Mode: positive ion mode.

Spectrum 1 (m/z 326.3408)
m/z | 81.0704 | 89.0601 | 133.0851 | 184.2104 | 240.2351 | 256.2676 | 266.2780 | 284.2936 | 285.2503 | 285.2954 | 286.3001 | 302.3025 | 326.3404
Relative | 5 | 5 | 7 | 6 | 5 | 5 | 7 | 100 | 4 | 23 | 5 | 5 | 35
Ion formula C21H44NO+; adduct and structure open. A better scan would help confirm this. (p = 0.91). tR 8.5 min.
Assigned peaks: 326.3404: C21H44NO+ (precursor); 284.2936: C18H38NO+ loss of C3H6; 81.0704: C6H9+
Structure candidates for C21H43NO [M+H]+, most likely first: N-propan-2-yloctadecanamide, CCCCCCCCCCCCCCCCCC(=O)NC(C)C (10%); 16-methyl-N-propan-2-ylheptadecanamide, CC(C)CCCCCCCCCCCCCCC(=O)NC(C)C (5%); other (85%)

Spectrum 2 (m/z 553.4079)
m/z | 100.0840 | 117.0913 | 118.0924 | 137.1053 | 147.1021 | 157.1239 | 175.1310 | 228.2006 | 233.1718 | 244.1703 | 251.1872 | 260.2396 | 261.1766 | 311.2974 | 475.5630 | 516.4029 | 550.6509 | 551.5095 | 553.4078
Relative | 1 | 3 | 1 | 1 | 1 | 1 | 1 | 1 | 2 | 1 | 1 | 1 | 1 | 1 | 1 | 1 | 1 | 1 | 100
Ion formula probably C30H58NaO7+. Another ion of the same compound would help confirm this. tR 8.8 min.

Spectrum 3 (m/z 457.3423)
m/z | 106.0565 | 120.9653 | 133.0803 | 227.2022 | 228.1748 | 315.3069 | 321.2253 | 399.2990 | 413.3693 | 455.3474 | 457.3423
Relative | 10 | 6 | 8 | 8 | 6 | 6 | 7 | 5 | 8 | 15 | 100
Ion formula probably C28H45N2O3+. A better scan would help confirm this. tR 8.8 min.

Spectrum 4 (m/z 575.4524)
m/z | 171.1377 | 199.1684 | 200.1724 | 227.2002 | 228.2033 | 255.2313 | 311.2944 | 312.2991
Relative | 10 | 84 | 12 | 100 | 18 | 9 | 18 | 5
[M+H]+ of C32H62O8; probably CCCCCCCCCCCC(=O)OCCOCCOCCOCCOCCOC(=O)CCCCCCCCC or a near isomer. (p = 0.71). tR 8.7 min.
Assigned peaks: 311.2944: C20H39O2+; 255.2313: C16H31O2+; 227.2002: C14H27O2+; 199.1684: C12H23O2+; 171.1377: C10H19O2+
Structure candidates for C32H62O8 [M+H]+, most likely first: CCCCCCCCCCCC(=O)OCCOCCOCCOCCOCCOC(=O)CCCCCCCCC (71%); other (29%)

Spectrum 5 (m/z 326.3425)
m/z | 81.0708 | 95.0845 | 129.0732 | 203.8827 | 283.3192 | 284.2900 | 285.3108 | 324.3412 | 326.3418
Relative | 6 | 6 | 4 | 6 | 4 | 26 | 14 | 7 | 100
Ion formula probably C21H44NO+. A better scan would help confirm this. tR 8.4 min.

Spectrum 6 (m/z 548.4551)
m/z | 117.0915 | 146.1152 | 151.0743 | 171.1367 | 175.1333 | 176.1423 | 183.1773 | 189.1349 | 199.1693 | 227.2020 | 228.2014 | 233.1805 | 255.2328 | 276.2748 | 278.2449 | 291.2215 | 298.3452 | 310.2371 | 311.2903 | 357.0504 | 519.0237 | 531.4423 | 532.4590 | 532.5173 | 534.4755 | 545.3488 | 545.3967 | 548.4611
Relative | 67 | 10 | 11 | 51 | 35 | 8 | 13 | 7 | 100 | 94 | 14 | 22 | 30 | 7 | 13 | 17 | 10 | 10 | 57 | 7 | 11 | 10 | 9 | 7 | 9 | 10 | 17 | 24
Ion formula probably C30H62NO7+. A better scan would help confirm this. (p = 0.79). tR 8.8 min.
Assigned peaks: 298.3452: C20H44N+; 255.2328: C16H31O2+; 199.1693: C12H23O2+; 176.1423: C12H18N+; 175.1333: C9H19O3+; 171.1367: C10H19O2+; 151.0743: C9H11O2+; 117.0915: C6H13O2+

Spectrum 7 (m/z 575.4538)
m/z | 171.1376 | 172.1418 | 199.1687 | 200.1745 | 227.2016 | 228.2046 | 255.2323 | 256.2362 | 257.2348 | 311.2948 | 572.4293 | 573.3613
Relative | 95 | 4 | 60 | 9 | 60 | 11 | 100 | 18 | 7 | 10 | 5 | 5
Ion formula probably C32H63O8+. (p = 0.64). tR 8.7 min.
Assigned peaks: 311.2948: C20H39O2+; 255.2323: C16H31O2+; 199.1687: C12H23O2+; 171.1376: C10H19O2+
Structure candidates for C32H62O8 [M+H]+, most likely first: CCCCCCCCCCCCCC(=O)OCCOCCOCCOCCOCCOC(=O)CCCCCCC (in silico) (16%); other (84%)

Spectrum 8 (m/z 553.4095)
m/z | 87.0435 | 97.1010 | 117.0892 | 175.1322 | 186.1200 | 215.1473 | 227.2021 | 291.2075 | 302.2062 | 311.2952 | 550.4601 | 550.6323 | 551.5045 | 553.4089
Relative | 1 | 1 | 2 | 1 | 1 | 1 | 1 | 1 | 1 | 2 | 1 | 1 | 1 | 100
Ion formula probably C30H58NaO7+. Another ion of the same compound would help confirm this. tR 8.8 min.

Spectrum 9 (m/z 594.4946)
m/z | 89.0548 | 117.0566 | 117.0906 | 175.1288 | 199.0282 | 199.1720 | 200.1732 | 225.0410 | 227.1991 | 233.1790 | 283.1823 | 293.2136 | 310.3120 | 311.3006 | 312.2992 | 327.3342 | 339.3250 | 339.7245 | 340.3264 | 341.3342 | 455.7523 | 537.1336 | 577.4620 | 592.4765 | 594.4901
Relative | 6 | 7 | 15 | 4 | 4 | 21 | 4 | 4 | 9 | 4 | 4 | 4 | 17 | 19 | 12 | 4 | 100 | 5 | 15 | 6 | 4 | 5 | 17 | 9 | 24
Ion formula probably C32H68NO8+. Another ion of the same compound would help confirm this. Much of the strong signal is not assigned to this ion. tR 8.7 min.

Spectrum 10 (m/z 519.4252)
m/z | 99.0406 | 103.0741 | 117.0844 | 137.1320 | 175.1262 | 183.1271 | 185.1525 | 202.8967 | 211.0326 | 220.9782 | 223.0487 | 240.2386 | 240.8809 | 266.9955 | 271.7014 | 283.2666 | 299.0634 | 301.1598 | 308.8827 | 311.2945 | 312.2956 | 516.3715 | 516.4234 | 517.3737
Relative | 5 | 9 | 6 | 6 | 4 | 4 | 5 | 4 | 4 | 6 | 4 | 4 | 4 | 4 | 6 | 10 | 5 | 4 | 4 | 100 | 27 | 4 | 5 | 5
Ion formula probably C29H59O7+. (p = 0.60). tR 8.6 min.
Assigned peaks: 311.2945: C20H39O2+; 185.1525: C11H21O2+; 137.1320: C10H17+
Structure candidates for C29H58O7 [M+H]+, most likely first: CCCCCCCCCCCCCCCCCC(=O)OCCOCCOCCOCCOCCOC (14%); other (86%)

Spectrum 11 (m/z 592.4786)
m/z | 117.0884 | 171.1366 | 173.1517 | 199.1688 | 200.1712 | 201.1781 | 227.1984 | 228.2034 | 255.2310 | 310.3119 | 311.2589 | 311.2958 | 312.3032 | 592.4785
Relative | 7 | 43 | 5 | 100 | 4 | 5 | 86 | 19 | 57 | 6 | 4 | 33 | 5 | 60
Ion formula probably C32H66NO8+. Another ion of the same compound would help confirm this. (p = 0.69). tR 8.7 min.
Assigned peaks: 592.4785: C32H66NO8+ (precursor); 311.2958: C20H39O2+; 311.2589: C19H35O3+; 255.2310: C16H31O2+; 199.1688: C12H23O2+; 171.1366: C10H19O2+

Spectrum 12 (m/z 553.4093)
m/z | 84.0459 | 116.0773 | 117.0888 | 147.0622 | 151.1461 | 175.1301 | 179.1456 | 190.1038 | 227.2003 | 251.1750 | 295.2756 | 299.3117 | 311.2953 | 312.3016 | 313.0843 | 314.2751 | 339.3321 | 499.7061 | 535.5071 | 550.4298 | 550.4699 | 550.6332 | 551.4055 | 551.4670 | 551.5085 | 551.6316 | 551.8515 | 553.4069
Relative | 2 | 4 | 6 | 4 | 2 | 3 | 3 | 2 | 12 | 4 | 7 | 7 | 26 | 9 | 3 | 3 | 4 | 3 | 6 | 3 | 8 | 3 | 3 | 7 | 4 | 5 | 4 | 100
Ion formula probably C30H58NaO7+. Another ion of the same compound would help confirm this. tR 8.7 min.

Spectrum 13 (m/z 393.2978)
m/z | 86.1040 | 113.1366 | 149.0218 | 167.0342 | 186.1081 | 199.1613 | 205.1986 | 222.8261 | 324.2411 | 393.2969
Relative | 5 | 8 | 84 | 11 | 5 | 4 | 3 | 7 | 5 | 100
Ion formula C22H42NaO4+; adduct and structure open. A better scan would help confirm this. tR 8.3 min.

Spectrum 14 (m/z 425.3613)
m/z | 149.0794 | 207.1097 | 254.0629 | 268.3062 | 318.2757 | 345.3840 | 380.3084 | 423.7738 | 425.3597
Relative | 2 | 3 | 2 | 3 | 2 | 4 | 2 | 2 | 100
Ion formula probably C26H49O4+. A better scan would help confirm this. tR 8.5 min.

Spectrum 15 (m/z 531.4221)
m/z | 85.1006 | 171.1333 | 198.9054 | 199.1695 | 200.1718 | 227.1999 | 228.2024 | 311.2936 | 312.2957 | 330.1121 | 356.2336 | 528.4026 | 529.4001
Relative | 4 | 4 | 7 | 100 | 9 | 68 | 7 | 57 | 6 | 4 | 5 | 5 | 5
Ion formula C30H59O7+; adduct and structure open. A better scan would help confirm this. (p = 0.91). tR 8.7 min.
Assigned peaks: 311.2936: C20H39O2+; 227.1999: C14H27O2+; 199.1695: C12H23O2+; 85.1006: C6H13+

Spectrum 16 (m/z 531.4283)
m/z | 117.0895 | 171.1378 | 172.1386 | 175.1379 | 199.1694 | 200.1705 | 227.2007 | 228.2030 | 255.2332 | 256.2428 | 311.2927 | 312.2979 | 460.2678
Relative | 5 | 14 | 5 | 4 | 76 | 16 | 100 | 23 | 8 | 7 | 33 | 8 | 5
Ion formula C30H59O7+; adduct and structure open. A better scan would help confirm this. (p = 0.92). tR 8.8 min.
Assigned peaks: 311.2927: C20H39O2+; 227.2007: C14H27O2+; 199.1694: C12H23O2+; 171.1378: C10H19O2+

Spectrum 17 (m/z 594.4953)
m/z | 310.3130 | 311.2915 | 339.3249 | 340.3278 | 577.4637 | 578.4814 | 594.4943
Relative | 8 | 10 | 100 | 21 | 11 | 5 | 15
Likely formula C32H64O8 ([M+NH4]+, ion C32H68NO8+). Much of the strong signal is not assigned to this ion. tR 8.6 min.

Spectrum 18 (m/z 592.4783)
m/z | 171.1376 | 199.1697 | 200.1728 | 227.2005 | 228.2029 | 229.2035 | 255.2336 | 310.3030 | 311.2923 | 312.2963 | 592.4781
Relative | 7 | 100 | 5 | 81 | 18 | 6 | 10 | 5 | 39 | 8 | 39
Ion formula probably C32H66NO8+. Another ion of the same compound would help confirm this. (p = 0.63). tR 8.7 min.
Assigned peaks: 592.4781: C32H66NO8+ (precursor); 311.2923: C20H39O2+; 227.2005: C14H27O2+; 199.1697: C12H23O2+; 171.1376: C10H19O2+

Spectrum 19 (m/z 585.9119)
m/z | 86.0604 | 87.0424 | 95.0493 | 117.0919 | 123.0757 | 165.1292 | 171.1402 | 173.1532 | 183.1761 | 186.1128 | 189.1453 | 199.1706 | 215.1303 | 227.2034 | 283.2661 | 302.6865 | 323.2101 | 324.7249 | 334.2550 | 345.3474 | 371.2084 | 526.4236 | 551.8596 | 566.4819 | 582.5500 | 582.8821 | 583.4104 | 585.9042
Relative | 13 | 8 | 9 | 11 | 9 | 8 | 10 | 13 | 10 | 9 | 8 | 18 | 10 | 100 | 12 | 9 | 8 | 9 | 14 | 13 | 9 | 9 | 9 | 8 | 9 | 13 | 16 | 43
By mass alone: 95.0493 C6H7O+, 86.0604 C4H8NO+. tR 8.6 min.

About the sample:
Organism or sample type: Homo sapiens
Acquired on: maXis
Study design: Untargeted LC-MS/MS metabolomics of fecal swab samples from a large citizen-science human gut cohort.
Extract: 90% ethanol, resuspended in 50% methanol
Material: feces
Clinical group: unhealthy (not otherwise specified)
Title: AmericanGut3K dataset
Tags: Fecal
